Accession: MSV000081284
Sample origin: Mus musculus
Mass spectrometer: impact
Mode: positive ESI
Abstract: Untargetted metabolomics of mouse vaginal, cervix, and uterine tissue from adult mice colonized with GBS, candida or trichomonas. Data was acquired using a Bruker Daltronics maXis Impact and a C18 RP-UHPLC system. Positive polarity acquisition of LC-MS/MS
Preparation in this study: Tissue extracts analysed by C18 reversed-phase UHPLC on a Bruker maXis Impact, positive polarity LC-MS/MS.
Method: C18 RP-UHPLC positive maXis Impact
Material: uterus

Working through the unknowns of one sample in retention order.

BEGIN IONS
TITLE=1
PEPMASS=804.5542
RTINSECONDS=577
146.981 100
184.073 56
623.501 45
747.493 44 C43H72O8P+ (C3H7N lost)
749.509 27 C43H74O8P+ (C3H5N lost)
625.515 24
804.554 20 C46H79NO8P+ precursor
621.487 19
745.483 17
601.519 17 C39H69O4+
END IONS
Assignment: Best ion formula, uncertain: C46H79NO8P+. This scan alone may not settle the call.

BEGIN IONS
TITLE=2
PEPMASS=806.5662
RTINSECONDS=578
146.981 100
184.073 71
806.567 45 C46H81NO8P+ precursor
747.496 31 C43H72O8P+ (C3H9N lost)
623.501 28
749.510 26 C43H74O8P+ (C3H7N lost)
625.516 24
748.498 16 C43H73O8P+•
601.519 15 C39H69O4+
624.503 13
END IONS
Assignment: The ion is C46H81NO8P+. Class: Glycerophospholipids.

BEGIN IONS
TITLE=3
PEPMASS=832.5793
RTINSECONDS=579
184.073 100
146.981 63
832.582 55 C48H83NO8P+ precursor
649.517 42
647.503 39
830.566 38
773.507 34 C45H74O8P+ (C3H9N lost)
771.494 29
648.506 20
650.523 18
END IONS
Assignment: C48H83NO8P+; most likely C48H82NO8P as [M+H]+. No structure assigned. This scan alone may not settle the call.

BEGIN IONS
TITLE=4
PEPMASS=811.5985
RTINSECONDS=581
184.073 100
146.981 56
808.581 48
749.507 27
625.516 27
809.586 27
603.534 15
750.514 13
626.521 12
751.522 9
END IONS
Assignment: A weak lead: PC 38:4, C46H84NO8P, [M+H]+. The selected precursor is its M+1 isotope peak.

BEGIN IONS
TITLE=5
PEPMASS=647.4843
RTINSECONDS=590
647.484 100 C37H68NaO7+ precursor
335.220 11
391.247 9 C21H36NaO5+
645.471 5
644.432 4
644.759 3
313.266 3
392.245 2
644.099 2
END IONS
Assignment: C37H68NaO7+; most likely C37H68O7 as [M+Na]+. No structure assigned.

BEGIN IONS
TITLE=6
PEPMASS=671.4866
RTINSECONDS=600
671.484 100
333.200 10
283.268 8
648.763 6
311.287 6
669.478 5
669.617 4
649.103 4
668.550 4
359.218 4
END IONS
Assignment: Best ion formula, uncertain: C39H68NaO7+. This scan alone may not settle the call.

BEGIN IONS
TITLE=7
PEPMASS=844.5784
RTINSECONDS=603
844.581 100
184.073 35
780.554 16 C44H79NO8P+ (C5H4 lost)
146.982 9
842.575 6
147.984 5
721.468 5 C40H68NO8P+•
597.473 5
789.487 5
86.097 4 C5H12N+
END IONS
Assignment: Best ion formula, uncertain: C49H83NO8P+.

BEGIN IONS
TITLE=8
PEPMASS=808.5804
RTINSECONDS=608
146.981 100 C2H5NaO4P+
806.568 56
184.072 49
808.584 42 C44H84NNaO8P+ precursor
623.500 40
747.494 31
625.512 27
749.509 25 C41H75NaO8P+ (C3H9N lost)
603.533 18
601.523 18
END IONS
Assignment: Best ion formula, uncertain: C44H84NNaO8P+. Class: Glycerophospholipids.

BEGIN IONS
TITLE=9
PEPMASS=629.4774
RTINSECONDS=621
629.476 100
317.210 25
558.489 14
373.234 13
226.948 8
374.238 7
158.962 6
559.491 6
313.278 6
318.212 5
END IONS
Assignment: Best ion formula, uncertain: C37H66NaO6+. This scan alone may not settle the call.

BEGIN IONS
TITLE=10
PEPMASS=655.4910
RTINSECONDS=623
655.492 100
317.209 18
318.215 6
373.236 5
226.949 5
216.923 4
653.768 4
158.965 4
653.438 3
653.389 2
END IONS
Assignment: Best ion formula, uncertain: C39H68NaO6+.

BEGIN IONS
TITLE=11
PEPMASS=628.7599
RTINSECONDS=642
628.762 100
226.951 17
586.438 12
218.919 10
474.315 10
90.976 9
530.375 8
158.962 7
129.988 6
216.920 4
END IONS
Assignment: Reads as inorganic or metal-containing ion.

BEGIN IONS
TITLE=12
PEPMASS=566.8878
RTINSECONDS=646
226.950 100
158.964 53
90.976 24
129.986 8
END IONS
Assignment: Reads as inorganic or metal-containing ion.

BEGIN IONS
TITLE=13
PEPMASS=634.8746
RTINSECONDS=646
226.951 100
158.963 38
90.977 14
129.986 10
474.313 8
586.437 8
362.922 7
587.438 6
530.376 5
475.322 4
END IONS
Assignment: Reads as inorganic or metal-containing ion.

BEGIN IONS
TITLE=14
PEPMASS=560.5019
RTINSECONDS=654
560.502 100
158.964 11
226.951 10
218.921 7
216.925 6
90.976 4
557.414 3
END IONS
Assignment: The ion is C34H67NNaO3+. This ion alone may not settle the call.

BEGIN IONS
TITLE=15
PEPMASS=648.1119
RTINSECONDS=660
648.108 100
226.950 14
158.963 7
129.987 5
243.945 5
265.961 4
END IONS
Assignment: Reads as inorganic or metal-containing ion.

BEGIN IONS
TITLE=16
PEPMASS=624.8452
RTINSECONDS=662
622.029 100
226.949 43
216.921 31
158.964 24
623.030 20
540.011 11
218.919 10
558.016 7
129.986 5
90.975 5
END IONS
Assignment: Reads as inorganic or metal-containing ion. This scan alone may not settle the call.

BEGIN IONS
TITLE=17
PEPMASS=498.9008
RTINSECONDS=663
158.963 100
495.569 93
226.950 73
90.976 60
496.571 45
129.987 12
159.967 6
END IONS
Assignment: Reads as inorganic or metal-containing ion.

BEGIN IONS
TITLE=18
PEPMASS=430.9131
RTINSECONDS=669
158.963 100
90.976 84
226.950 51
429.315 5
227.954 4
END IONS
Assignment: Reads as inorganic or metal-containing ion.

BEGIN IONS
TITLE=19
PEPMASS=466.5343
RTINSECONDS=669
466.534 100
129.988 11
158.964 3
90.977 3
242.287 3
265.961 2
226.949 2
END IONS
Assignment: Reads as inorganic or metal-containing ion.

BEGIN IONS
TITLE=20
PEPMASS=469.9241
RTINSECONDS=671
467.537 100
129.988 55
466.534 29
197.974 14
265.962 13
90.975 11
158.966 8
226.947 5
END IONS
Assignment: Reads as inorganic or metal-containing ion.

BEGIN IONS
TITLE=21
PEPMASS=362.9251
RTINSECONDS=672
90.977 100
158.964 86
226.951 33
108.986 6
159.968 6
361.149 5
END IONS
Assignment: Likely salt cluster ion: C5H5O10Na6+.

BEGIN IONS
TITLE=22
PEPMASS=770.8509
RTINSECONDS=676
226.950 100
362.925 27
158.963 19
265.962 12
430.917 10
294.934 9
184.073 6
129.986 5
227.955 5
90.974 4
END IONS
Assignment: Likely salt cluster ion: C11H7O18F6Na10+. This scan alone may not settle the call.

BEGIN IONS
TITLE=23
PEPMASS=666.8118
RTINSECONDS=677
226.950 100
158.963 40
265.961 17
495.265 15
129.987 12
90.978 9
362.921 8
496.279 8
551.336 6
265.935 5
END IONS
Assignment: Reads as inorganic or metal-containing ion.

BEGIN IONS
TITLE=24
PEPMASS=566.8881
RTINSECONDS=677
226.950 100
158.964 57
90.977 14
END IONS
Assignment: Reads as inorganic or metal-containing ion.

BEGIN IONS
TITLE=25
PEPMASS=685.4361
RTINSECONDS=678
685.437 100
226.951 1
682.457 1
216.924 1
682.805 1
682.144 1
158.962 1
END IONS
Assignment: The ion is C42H63NaO4P+. This ion alone may not settle the call.

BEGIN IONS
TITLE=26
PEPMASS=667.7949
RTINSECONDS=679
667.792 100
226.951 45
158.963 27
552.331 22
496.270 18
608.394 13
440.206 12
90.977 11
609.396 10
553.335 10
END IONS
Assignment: Reads as inorganic or metal-containing ion. This scan alone may not settle the call.

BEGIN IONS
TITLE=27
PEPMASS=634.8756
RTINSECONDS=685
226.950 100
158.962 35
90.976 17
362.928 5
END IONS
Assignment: Reads as inorganic or metal-containing ion.

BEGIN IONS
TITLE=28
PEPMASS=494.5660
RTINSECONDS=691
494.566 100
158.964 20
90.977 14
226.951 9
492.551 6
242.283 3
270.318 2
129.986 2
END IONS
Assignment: Reads as inorganic or metal-containing ion. This scan alone may not settle the call.

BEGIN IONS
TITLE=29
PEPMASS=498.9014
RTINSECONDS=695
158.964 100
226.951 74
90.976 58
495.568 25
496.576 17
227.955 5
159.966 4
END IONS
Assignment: Likely salt cluster ion: C7H3O10F6Na6+.

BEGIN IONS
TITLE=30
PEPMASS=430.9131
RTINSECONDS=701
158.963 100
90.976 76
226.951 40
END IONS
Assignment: Reads as inorganic or metal-containing ion.
